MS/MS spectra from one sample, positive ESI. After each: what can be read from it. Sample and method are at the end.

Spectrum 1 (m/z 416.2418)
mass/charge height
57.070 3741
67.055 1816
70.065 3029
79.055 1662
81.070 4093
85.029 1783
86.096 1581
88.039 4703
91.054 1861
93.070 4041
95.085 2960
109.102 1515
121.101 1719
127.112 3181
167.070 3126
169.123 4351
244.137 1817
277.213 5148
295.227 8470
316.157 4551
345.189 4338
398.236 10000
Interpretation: Small ions: 169.123 C10H17O2+, 127.112 C8H15O+, 121.101 C9H13+, 109.102 C8H13+, 95.085 C7H11+, 93.070 C7H9+, 91.054 C7H7+, 88.039 C3H6NO2+, 86.096 C5H12N+, 85.029 C4H5O2+, 81.070 C6H9+, 79.055 C6H7+, 70.065 C4H8N+, 67.055 C5H7+, 57.070 C4H9+. Often a marker: 91.054 (benzyl or tropylium), 86.096 (leucine or isoleucine immonium), 70.065 (proline immonium); isomers are possible. Retention 3.9 min.

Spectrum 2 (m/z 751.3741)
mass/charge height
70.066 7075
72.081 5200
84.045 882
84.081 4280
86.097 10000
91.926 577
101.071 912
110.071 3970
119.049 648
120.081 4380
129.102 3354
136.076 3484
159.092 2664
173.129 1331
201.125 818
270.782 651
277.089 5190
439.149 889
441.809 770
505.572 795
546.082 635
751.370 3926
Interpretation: Small ions: 159.092 C10H11N2+, 136.076 C8H10NO+, 129.102 C6H13N2O+, 120.081 C8H10N+, 110.071 C5H8N3+, 101.071 C4H9N2O+, 86.097 C5H12N+, 84.081 C5H10N+, 84.045 C4H6NO+, 72.081 C4H10N+, 70.066 C4H8N+. Often a marker: 159.092 (tryptophan immonium), 136.076 (tyrosine immonium), 120.081 (phenylalanine immonium); isomers are possible. Retention 3.8 min.

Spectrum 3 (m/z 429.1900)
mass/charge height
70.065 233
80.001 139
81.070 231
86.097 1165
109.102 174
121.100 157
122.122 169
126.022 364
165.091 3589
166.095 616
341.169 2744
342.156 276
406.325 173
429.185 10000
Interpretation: Small ions: 86.097 C5H12N+, 81.070 C6H9+, 70.065 C4H8N+. Often a marker: 86.097 (leucine or isoleucine immonium); isomers are possible. Retention 4.1 min.

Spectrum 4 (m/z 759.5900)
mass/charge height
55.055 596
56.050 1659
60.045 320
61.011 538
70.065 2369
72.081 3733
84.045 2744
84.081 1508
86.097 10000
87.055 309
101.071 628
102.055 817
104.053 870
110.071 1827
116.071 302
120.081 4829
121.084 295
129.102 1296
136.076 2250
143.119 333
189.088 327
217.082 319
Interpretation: Small ions: 136.076 C8H10NO+, 129.102 C6H13N2O+, 120.081 C8H10N+, 110.071 C5H8N3+, 102.055 C4H8NO2+, 101.071 C4H9N2O+, 86.097 C5H12N+, 84.081 C5H10N+, 84.045 C4H6NO+, 72.081 C4H10N+, 70.065 C4H8N+, 56.050 C3H6N+, 55.055 C4H7+. Often a marker: 136.076 (tyrosine immonium), 120.081 (phenylalanine immonium), 110.071 (histidine immonium); isomers are possible. Retention 5.2 min.

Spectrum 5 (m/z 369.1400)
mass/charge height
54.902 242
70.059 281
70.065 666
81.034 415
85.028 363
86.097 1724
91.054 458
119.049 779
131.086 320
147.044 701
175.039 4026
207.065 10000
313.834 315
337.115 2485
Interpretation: Ranked ion formulas (unconfirmed): C15H21N4O7+, score 0.51. The first would be C15H20N4O7 as [M+H]+. Under C15H21N4O7+: assigned ions: 337.115 C14H17N4O6+, 207.065 C11H11O4+, 175.039 C10H7O3+, 147.044 C9H7O2+, 119.049 C8H7O+, 91.054 C7H7+, 86.097 C5H12N+, 81.034 C5H5O+, 70.065 C4H8N+. Mass differences fit CH4O to 337.115. Retention 4.1 min.

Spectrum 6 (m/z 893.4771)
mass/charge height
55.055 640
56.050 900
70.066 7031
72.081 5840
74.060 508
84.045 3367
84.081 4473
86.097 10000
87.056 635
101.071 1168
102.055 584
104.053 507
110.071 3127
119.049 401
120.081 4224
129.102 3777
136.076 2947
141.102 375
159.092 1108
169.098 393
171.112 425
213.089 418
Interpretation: Small ions: 159.092 C10H11N2+, 136.076 C8H10NO+, 129.102 C6H13N2O+, 120.081 C8H10N+, 110.071 C5H8N3+, 102.055 C4H8NO2+, 101.071 C4H9N2O+, 87.056 C3H7N2O+, 86.097 C5H12N+, 84.081 C5H10N+, 84.045 C4H6NO+, 74.060 C3H8NO+, 72.081 C4H10N+, 70.066 C4H8N+, 56.050 C3H6N+, 55.055 C4H7+. Often a marker: 136.076 (tyrosine immonium), 120.081 (phenylalanine immonium), 110.071 (histidine immonium); isomers are possible. Retention 4.9 min.

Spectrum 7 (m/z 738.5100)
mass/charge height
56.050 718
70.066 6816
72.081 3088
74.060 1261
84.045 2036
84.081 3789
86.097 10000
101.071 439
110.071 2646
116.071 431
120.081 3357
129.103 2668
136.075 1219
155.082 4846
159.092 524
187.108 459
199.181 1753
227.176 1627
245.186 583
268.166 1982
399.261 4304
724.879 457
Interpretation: Small ions: 159.092 C10H11N2+, 155.082 C7H11N2O2+, 129.103 C6H13N2O+, 120.081 C8H10N+, 110.071 C5H8N3+, 86.097 C5H12N+, 84.081 C5H10N+, 84.045 C4H6NO+, 74.060 C3H8NO+, 72.081 C4H10N+, 70.066 C4H8N+, 56.050 C3H6N+. Often a marker: 120.081 (phenylalanine immonium), 110.071 (histidine immonium), 86.097 (leucine or isoleucine immonium); isomers are possible. Retention 4.1 min.

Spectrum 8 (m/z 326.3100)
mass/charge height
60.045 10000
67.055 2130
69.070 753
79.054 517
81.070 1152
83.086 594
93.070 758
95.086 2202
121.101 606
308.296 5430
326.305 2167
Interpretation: Small ions: 121.101 C9H13+, 95.086 C7H11+, 93.070 C7H9+, 83.086 C6H11+, 81.070 C6H9+, 79.054 C6H7+, 69.070 C5H9+, 67.055 C5H7+, 60.045 C2H6NO+. Retention 5.8 min.

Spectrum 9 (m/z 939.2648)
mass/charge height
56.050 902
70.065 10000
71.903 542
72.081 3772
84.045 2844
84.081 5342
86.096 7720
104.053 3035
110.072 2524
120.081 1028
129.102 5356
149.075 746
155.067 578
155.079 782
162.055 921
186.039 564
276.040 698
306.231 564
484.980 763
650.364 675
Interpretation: Small ions: 120.081 C8H10N+, 110.072 C5H8N3+, 86.096 C5H12N+, 84.081 C5H10N+, 84.045 C4H6NO+, 72.081 C4H10N+, 70.065 C4H8N+, 56.050 C3H6N+. Often a marker: 110.072 (histidine immonium), 86.096 (leucine or isoleucine immonium), 84.081 (lysine or pipecolate immonium); isomers are possible. Retention 3.8 min.

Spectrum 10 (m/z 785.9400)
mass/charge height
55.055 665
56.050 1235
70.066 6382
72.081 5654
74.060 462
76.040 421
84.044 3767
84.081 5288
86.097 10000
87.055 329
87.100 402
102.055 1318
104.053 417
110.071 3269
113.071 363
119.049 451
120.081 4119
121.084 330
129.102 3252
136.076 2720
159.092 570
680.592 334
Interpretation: Small ions: 159.092 C10H11N2+, 136.076 C8H10NO+, 129.102 C6H13N2O+, 120.081 C8H10N+, 110.071 C5H8N3+, 102.055 C4H8NO2+, 86.097 C5H12N+, 84.081 C5H10N+, 84.044 C4H6NO+, 72.081 C4H10N+, 70.066 C4H8N+, 56.050 C3H6N+, 55.055 C4H7+. Often a marker: 136.076 (tyrosine immonium), 120.081 (phenylalanine immonium), 110.071 (histidine immonium); isomers are possible. Retention 5.1 min.

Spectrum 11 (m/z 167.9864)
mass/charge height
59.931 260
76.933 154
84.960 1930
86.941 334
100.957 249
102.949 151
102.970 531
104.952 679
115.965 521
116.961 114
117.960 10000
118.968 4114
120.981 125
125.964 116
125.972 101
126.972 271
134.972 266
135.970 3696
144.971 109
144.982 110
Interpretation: Reads as inorganic or metal-containing ion. Confidence 0.80. Retention 7.1 min.

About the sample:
Source: Mus musculus
Instrument: Q Exactive
Sample metadata: extract: methanol-water (1:1); material: caecum; method: reverse phase C18, positive ESI, Q Exactive
Data set: ABX 3D Mouse Plates 1-16
